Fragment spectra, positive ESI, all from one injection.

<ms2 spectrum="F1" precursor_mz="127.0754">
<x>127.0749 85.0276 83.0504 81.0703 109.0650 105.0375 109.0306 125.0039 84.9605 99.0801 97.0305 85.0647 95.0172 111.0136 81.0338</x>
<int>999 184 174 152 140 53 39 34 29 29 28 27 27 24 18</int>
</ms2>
The ion is C7H11O2+. A better scan would help confirm this. Elutes at 0.5 min.
Peaks: 81.0338: C5H5O+ (loss of C2H6O) | 81.0703: C6H9+ (loss of CH2O2) | 85.0276: C4H5O2+ (loss of C3H6) | 85.0647: C5H9O+ (loss of C2H2O) | 99.0801: C6H11O+ (loss of CO) | 109.0650: C7H9O+ (loss of H2O) | 127.0749: C7H11O2+ (precursor)

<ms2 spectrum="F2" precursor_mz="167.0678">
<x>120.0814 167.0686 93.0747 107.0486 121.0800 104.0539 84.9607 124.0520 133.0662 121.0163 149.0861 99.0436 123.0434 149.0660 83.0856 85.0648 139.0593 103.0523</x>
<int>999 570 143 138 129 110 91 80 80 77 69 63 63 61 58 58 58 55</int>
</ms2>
Small ions: 99.0436 C5H7O2+, 85.0648 C5H9O+, 83.0856 C6H11+. Elutes at 0.5 min.

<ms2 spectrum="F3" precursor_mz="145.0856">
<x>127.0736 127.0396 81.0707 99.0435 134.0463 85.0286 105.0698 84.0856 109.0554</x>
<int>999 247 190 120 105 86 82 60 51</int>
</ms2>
The ion is C7H13O3+. A better scan would help confirm this. Elutes at 0.5 min.

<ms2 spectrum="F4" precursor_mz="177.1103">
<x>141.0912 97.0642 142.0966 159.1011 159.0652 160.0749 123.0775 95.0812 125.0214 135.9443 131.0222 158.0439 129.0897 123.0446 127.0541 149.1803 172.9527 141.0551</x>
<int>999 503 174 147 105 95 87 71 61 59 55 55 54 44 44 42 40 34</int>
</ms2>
Small ions: 159.1011 C8H15O3+. Elutes at 0.6 min.

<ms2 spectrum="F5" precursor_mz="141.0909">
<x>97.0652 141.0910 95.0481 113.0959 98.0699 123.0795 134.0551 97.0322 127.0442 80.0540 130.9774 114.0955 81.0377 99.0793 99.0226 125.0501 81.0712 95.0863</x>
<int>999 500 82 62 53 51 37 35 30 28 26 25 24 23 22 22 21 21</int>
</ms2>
The ion is C8H13O2+. A better scan would help confirm this. Elutes at 0.6 min.
Peaks: 95.0481: C6H7O+ (loss of C2H6O) | 97.0652: C6H9O+ (loss of C2H4O) | 113.0959: C7H13O+ (loss of CO) | 123.0795: C8H11O+ (loss of H2O) | 141.0910: C8H13O2+ (precursor)

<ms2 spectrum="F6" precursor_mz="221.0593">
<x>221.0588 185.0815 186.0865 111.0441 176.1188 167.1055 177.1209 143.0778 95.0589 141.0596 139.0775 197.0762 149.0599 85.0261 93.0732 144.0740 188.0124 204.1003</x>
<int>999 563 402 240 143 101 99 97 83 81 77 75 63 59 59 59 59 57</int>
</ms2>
Ion formula probably C10H10ClN4+. A better scan would help confirm this. Elutes at 0.6 min.

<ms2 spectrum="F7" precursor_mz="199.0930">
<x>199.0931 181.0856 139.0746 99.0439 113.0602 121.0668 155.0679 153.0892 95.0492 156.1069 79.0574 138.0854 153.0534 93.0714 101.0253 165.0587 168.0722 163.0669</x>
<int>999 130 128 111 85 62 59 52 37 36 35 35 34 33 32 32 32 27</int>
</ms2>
Ion formula probably C8H16NaO4+. A better scan would help confirm this. Elutes at 0.6 min.

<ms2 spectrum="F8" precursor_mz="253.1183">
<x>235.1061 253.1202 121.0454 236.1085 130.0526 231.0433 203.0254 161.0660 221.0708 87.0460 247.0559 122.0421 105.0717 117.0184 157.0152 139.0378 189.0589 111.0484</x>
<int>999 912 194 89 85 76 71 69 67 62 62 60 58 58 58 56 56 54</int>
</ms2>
Losses from the precursor: H2O to 235.1061. Tentative formulas, best first: C12H17N2O4+, score 0.91. Top candidate: [M+H]+ of C12H16N2O4. Assuming C12H17N2O4+: assigned ions: 235.1061 C12H15N2O3+, 139.0378 C7H7O3+, 117.0184 C4H5O4+. Elutes at 0.7 min.

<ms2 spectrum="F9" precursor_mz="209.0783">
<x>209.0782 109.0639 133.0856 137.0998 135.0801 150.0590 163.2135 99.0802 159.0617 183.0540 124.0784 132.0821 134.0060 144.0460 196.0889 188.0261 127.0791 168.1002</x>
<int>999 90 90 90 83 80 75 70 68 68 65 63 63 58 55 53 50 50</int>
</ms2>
The ion is C9H14NaO4+. This ion alone may not settle the call. Elutes at 0.7 min.

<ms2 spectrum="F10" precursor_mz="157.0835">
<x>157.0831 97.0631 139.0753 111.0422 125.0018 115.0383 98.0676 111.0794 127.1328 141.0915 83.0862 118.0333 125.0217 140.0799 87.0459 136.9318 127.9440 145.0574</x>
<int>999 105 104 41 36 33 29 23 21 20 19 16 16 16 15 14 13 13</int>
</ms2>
The ion is C6H14NaO3+. This ion alone may not settle the call. Elutes at 0.7 min.

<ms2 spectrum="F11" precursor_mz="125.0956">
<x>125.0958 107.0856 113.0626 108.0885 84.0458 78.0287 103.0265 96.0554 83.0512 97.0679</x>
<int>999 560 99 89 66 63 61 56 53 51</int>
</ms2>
C8H13O+; most likely C8H12O as [M+H]+. No structure assigned. A better scan would help confirm this. Elutes at 0.8 min.
Peaks: 107.0856: C8H11+ (loss of H2O) | 125.0958: C8H13O+ (precursor)
Possible structures for C8H12O [M+H]+ (probability): 0.11 3,6-dimethylcyclohex-3-en-1-one, CC1=CCC(C)C(=O)C1 | 0.03 4,6-dimethylcyclohex-3-en-1-one, CC1=CCC(=O)C(C)C1 | 0.86 not listed

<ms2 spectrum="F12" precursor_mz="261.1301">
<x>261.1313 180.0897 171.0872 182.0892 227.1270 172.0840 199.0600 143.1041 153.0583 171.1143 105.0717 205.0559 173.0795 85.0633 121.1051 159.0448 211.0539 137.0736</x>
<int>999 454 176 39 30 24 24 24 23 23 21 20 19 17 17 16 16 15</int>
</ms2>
Ion formula probably C10H22NaO6+. This ion alone may not settle the call. Elutes at 0.8 min.

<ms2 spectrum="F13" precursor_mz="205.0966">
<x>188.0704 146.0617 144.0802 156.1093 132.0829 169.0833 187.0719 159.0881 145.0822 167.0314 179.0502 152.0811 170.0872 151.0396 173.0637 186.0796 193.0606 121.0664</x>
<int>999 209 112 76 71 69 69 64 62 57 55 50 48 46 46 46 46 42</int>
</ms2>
C11H13N2O2+; most likely C11H12N2O2 as [M+H]+. No structure assigned. Elutes at 0.9 min.
Peaks: 144.0802: C10H10N+ (loss of CH3NO2) | 188.0704: C11H10NO2+ (loss of NH3)
Possible structures for C11H12N2O2 [M+H]+ (probability): 0.26 Tryptophan, NC(Cc1c[nH]c2ccccc12)C(=O)O | 0.74 not listed

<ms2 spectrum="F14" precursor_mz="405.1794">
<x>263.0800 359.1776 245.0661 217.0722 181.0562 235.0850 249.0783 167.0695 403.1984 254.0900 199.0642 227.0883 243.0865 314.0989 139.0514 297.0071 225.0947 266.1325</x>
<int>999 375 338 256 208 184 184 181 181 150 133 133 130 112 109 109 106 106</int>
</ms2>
Ion formula probably C24H25N2O4+. A better scan would help confirm this. Elutes at 0.9 min.

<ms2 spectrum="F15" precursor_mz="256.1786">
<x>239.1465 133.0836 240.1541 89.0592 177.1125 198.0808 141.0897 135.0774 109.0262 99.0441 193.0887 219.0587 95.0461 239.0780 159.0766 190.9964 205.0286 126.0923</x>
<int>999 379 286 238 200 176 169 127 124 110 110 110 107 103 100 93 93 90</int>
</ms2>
Unassigned. Elutes at 0.9 min.

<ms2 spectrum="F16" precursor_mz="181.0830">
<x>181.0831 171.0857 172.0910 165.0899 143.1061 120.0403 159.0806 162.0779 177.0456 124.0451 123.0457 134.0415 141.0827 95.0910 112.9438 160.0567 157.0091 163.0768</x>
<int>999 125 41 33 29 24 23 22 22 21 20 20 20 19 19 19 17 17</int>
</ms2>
Ion formula probably C8H14NaO3+. A better scan would help confirm this. Elutes at 0.9 min.

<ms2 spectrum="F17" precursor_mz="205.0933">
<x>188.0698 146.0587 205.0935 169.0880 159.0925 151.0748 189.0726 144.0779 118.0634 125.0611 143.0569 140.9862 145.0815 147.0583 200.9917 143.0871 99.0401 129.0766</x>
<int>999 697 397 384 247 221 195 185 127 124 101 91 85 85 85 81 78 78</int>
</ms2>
No confident match or formula. Elutes at 0.9 min.

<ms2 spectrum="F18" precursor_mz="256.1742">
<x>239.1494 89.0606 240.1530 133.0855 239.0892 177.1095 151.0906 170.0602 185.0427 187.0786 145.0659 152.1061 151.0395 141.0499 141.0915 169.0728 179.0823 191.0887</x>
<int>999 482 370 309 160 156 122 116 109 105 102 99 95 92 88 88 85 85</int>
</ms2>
Ion formula probably C10H26NO6+. A better scan would help confirm this. Elutes at 0.9 min.

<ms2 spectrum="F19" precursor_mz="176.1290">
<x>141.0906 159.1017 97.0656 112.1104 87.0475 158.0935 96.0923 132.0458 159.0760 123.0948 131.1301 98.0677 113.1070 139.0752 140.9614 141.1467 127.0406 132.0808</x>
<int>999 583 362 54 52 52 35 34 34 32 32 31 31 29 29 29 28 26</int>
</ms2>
Ion formula probably C8H18NO3+. A better scan would help confirm this. Elutes at 1.0 min.
Peaks: 141.0906: C8H13O2+ (loss of H2O + NH3) | 159.1017: C8H15O3+ (loss of NH3)

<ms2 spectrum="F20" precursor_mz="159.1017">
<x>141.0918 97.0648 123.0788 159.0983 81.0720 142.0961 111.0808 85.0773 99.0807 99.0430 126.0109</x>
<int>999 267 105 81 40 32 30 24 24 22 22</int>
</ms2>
The ion is C8H15O3+. A better scan would help confirm this. Elutes at 1.0 min.

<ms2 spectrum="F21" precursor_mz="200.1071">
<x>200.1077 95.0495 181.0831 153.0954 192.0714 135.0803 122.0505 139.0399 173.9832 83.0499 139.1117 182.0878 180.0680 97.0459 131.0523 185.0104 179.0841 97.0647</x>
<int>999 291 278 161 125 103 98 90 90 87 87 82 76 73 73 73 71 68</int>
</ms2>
Ion formula probably C13H14NO+. Elutes at 1.1 min.

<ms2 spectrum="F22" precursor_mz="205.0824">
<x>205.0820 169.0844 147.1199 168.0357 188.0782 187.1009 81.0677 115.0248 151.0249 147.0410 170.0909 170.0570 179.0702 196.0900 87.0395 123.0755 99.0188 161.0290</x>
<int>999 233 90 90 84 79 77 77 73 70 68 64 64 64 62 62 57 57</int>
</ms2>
Ion formula probably C10H14NaO3+. A better scan would help confirm this. Elutes at 1.1 min.

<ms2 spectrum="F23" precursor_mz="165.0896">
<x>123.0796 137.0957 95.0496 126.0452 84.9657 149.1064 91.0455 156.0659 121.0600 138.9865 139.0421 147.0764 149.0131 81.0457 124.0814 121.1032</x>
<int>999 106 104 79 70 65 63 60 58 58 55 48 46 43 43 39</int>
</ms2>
Losses from the precursor: C2H2O to 123.0796. Small ions: 137.0957 C9H13O+, 95.0496 C6H7O+. Elutes at 1.2 min.

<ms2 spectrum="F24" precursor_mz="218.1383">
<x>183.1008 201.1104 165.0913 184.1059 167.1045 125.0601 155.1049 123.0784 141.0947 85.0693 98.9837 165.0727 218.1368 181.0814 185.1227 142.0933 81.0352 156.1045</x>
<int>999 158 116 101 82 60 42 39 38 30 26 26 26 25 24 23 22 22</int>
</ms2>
C10H20NO4+; most likely C10H16O4 as [M+NH4]+. No structure assigned. A better scan would help confirm this. Elutes at 1.3 min.
Peaks: 125.0601: C7H9O2+ (loss of C3H11NO2) | 165.0913: C10H13O2+ (loss of 2 H2O + NH3) | 183.1008: C10H15O3+ (loss of H2O + NH3) | 218.1368: C10H20NO4+ (precursor)
Possible structures for C10H16O4 [M+NH4]+ (probability): 0.06 6,9-dioxo-decanoic acid, CC(=O)CCC(=O)CCCCC(=O)O | 0.04 2-[1-(carboxymethyl)cyclohexyl]acetic acid, O=C(O)CC1(CC(=O)O)CCCCC1 | 0.03 CC12CCC3(C)C(C)(OOC3(C)O1)O2 | 0.87 not listed

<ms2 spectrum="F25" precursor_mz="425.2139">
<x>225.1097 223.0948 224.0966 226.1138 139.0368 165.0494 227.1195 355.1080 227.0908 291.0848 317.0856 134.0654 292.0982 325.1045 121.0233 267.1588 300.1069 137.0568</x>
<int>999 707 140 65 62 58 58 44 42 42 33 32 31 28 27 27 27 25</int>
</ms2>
C20H34NaO8+; most likely C20H34O8 as [M+Na]+. No structure assigned. Elutes at 1.3 min.
Peaks: 139.0368: C5H8NaO3+ | 225.1097: C10H18NaO4+ | 227.0908: C11H15O5+
